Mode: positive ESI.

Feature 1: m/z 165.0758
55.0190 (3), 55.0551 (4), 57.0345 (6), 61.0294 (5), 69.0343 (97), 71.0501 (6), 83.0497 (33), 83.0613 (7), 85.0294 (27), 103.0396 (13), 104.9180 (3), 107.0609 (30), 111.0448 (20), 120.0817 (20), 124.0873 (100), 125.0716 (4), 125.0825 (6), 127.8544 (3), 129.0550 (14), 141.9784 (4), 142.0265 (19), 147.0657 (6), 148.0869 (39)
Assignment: By mass alone: 107.0609 C6H7N2+, 103.0396 C4H7O3+, 83.0613 C4H7N2+. Eluted at 12.9 min. CE 30.

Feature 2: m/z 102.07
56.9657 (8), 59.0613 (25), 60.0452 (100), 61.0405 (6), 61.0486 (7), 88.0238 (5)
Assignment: No confident match or formula. Eluted at 12.9 min. CE 30.

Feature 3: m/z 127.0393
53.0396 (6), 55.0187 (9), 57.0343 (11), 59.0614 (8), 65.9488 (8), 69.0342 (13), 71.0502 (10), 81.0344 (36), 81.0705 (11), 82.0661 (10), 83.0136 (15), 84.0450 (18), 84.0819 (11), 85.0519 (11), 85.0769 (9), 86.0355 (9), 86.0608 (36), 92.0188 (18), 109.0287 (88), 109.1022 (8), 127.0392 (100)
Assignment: By mass alone: 83.0136 C4H3O2+, 81.0344 C5H5O+, 69.0342 C4H5O+. Eluted at 12.9 min. CE 30.

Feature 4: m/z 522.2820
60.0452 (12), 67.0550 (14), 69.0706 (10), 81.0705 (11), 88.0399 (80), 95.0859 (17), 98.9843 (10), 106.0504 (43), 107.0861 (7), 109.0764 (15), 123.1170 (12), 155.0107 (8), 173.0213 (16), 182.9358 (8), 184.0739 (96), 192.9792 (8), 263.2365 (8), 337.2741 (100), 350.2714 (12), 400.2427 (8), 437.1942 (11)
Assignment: By mass alone: 106.0504 C3H8NO3+, 95.0859 C7H11+, 88.0399 C3H6NO2+. Eluted at 12.9 min. CE 30.

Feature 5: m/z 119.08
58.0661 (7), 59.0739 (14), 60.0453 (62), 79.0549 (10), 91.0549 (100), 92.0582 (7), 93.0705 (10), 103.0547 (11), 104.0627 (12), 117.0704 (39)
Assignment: The ion at 60.0453 would be the monomer if this is a proton-bound dimer. The spectrum may be mixed. Eluted at 12.9 min. CE 30.

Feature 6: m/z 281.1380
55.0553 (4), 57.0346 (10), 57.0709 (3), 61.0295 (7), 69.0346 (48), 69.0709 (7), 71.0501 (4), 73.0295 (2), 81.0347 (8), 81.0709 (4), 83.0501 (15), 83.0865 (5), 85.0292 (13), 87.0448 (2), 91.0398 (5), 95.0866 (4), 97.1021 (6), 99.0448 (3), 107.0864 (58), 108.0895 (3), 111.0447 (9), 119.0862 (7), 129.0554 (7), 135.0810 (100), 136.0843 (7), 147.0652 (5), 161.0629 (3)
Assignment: By mass alone: 107.0864 C8H11+, 83.0501 C5H7O+, 69.0346 C4H5O+. Eluted at 12.9 min. CE 30.

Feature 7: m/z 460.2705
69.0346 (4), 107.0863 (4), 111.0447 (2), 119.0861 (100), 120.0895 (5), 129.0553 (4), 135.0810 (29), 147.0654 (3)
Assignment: By mass alone: 119.0861 C9H11+. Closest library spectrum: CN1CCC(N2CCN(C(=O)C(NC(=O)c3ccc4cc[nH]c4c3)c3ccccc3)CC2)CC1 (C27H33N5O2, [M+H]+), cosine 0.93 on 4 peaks; too weak to name it. Eluted at 12.9 min. CE 30.

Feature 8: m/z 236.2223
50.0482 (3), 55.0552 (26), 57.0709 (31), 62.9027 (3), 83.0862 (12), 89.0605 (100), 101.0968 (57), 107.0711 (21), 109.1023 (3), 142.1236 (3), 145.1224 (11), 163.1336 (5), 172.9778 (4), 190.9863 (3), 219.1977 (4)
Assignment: By mass alone: 107.0711 C4H11O3+. Eluted at 12.9 min. CE 30.

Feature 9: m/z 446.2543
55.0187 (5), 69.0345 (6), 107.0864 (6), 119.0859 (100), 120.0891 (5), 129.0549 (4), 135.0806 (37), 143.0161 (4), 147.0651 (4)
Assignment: By mass alone: 119.0859 C9H11+, 107.0864 C8H11+, 69.0345 C4H5O+. Eluted at 12.9 min. CE 30.

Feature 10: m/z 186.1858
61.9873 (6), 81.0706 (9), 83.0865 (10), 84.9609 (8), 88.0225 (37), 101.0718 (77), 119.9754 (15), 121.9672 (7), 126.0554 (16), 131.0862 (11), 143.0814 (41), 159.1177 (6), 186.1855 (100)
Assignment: By mass alone: 83.0865 C6H11+. Eluted at 12.9 min. CE 30.

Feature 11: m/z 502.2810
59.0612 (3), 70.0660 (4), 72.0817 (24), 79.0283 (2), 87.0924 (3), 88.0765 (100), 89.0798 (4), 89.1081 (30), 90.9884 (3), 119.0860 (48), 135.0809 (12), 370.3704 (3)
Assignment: By mass alone: 119.0860 C9H11+, 89.1081 C4H13N2+, 88.0765 C4H10NO+. Eluted at 13.0 min. CE 30.

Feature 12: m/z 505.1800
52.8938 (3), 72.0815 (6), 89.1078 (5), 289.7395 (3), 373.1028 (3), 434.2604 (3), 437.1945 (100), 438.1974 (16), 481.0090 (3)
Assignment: By mass alone: 89.1078 C4H13N2+, 72.0815 C4H10N+. Eluted at 13.0 min. CE 30.

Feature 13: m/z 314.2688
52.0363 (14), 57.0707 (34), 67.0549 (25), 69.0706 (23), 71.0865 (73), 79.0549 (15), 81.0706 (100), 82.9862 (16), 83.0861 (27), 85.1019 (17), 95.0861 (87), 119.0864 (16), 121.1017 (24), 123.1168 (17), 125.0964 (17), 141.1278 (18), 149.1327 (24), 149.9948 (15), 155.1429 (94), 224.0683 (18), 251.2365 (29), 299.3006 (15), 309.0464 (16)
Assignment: By mass alone: 95.0861 C7H11+, 81.0706 C6H9+, 71.0865 C5H11+. Eluted at 13.0 min. CE 30.

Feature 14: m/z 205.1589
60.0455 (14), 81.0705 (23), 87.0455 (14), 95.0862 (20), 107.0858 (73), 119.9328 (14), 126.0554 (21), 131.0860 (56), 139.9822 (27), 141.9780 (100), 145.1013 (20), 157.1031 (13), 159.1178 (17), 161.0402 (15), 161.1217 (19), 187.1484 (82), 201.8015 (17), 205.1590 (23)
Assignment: By mass alone: 131.0860 C10H11+, 107.0858 C8H11+, 81.0705 C6H9+. Eluted at 13.0 min. CE 30.

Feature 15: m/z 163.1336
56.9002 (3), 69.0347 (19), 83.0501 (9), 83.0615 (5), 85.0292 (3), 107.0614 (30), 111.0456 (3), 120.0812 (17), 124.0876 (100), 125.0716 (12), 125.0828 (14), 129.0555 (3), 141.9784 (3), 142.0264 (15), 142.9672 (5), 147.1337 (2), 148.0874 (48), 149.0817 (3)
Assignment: Unknown. The spectrum may be mixed. Eluted at 13.0 min. CE 30.

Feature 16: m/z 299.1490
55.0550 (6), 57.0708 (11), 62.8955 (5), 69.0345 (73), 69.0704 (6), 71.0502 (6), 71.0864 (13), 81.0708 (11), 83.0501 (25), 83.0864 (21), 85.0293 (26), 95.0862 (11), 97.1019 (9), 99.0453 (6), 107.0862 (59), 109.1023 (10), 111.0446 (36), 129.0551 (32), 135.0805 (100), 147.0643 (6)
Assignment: By mass alone: 107.0862 C8H11+, 85.0293 C4H5O2+, 69.0345 C4H5O+. Eluted at 13.0 min. CE 30.

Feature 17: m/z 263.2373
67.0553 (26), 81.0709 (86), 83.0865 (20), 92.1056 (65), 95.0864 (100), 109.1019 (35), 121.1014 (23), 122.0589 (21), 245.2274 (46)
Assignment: By mass alone: 109.1019 C8H13+, 95.0864 C7H11+, 81.0709 C6H9+. Eluted at 13.0 min. CE 30.

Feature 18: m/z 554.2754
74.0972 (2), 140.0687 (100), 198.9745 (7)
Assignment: Unknown. Eluted at 13.0 min. CE 30.

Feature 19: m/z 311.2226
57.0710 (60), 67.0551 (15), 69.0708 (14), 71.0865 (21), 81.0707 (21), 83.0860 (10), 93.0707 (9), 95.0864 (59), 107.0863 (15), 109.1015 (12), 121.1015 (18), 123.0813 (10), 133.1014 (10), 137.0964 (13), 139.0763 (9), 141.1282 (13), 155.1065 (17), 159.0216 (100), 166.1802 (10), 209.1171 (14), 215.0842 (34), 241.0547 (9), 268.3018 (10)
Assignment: By mass alone: 95.0864 C7H11+, 71.0865 C5H11+, 57.0710 C4H9+. Eluted at 13.1 min. CE 30.

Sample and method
Organism: Zea mays
Instrument: Thermo Q Exactive Orbitrap
Method: positive mode
Time: 16 days after pollination
Material: Maize kernel
Treatment: control temperature (normal day / normal night)
Sample: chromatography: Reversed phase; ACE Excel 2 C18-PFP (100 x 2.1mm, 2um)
Study: 2014 Biotron Experiment Metabolites
Repository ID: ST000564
